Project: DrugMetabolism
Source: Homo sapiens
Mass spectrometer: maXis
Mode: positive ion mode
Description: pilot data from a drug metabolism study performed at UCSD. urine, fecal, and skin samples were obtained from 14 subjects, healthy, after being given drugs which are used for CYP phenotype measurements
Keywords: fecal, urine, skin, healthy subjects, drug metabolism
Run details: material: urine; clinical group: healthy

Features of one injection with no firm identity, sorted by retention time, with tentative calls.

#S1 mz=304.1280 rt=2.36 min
++++ (>60%): 130.061 [C4H8N3O2+]. +++ (25-60%): 147.073. ++ (5-25%): 99.075, 129.060, 157.099, 158.055 [C5H8N3O3+], 175.087 [C10H11N2O+], 207.036, 213.103 [C13H13N2O+ (C2H5NO3 lost)], 241.100, 259.127, 286.118 [C15H16N3O3+ (H2O lost)], 287.106, 288.098 [C14H14N3O4+ (CH4 lost)], 304.126 [C15H18N3O4+ (precursor)]. + (<5%): 84.072, 85.095, 302.130.
Annotation: Tentatively indol-3-ylacetylglutamine, NC(=O)CCC(NC(=O)Cc1c[nH]c2ccccc12)C(=O)O (C15H17N3O4, [M+H]+). Likely class: Carboxylic acids and derivatives. Estimated probability 0.62.
Ranked candidates for C15H17N3O4 [M+H]+: indol-3-ylacetylglutamine, NC(=O)CCC(NC(=O)Cc1c[nH]c2ccccc12)C(=O)O: 62% | NC(=O)CCC(NC(=O)Cc1cc2ccccc2[nH]1)C(=O)O: 5% | none of these: 33%

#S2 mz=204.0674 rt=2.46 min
++++ (>60%): 162.055 [C9H8NO2+ (C2H2O lost)]. +++ (25-60%): 145.028 [C9H5O2+ (C2H5NO lost)]. ++ (5-25%): 99.024, 107.081, 116.049 [C8H6N+ (C3H4O3 lost)], 130.044, 131.055, 133.017, 139.107, 149.093, 150.097, 159.117, 162.998, 163.057, 164.054, 172.052, 185.120, 204.065 [C11H10NO3+ (precursor)].
Annotation: C11H10NO3+; most likely C11H9NO3 as [M+H]+. No structure assigned. Estimated probability 0.70.

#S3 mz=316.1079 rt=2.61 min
++++ (>60%): 149.057. +++ (25-60%): 316.112 [C16H18N3O2S+ (precursor)]. ++ (5-25%): 95.005, 150.060, 152.085, 168.048 [C8H10NOS+], 169.046, 266.083, 274.039, 303.078, 314.093. + (<5%): 177.036 [C10H9OS+], 182.069 [C11H8N3+], 203.072, 266.893, 283.147, 284.137 [C16H18N3O2+ (S lost)], 296.031.
Annotation: C16H18N3O2S+; most likely C16H17N3O2S as [M+H]+. No structure assigned. A better scan would help confirm this. Estimated probability 0.87.
Ranked candidates for C16H17N3O2S [M+H]+: Omeprazole 4-desmethylthioether, COc1ccc2nc(SCc3[nH]cc(C)c(=O)c3C)[nH]c2c1: 30% | none of these: 70%

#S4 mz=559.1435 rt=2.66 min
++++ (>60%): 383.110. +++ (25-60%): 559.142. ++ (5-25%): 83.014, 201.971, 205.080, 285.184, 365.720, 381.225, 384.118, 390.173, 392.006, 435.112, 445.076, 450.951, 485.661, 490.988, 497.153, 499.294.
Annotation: Neutral losses: C6H8O6 to 383.110. Fragments with one fitting formula: 83.014 C4H3O2+.

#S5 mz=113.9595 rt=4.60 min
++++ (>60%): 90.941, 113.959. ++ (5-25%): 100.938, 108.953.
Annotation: Likely inorganic or metal-containing ion. Estimated probability 0.80.
